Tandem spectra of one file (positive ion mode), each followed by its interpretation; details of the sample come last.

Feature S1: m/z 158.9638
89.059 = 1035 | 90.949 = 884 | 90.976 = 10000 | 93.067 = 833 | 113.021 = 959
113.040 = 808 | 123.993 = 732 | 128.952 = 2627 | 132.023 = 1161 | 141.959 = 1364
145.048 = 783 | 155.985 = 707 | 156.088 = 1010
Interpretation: Neutral losses: CH2O to 128.952. Formula: undetermined. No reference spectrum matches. tR 16 s.

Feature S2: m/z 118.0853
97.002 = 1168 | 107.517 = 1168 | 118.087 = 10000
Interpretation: Best ion formula, uncertain: C5H12NO2+. This scan alone may not settle the call. tR 299 s.

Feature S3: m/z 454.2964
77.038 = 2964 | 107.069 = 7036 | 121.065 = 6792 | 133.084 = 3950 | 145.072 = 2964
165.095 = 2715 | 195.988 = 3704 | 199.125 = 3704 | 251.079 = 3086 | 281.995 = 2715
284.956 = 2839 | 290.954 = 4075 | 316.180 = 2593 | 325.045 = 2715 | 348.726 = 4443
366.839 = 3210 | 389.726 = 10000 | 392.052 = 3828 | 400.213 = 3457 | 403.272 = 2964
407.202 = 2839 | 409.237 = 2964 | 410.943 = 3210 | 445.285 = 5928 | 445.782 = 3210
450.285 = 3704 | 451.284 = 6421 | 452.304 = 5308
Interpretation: Neutral losses: C2H7N to 409.237. Low-mass fragments fit 107.069 C4H11O3+, 77.038 C6H5+. Formula: undetermined. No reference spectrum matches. tR 513 s.

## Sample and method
Acquired on: maXis 4G
Run details: run type: blank
Study: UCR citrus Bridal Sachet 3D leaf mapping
Keywords: citrus, orange, HLB, greening, leaf
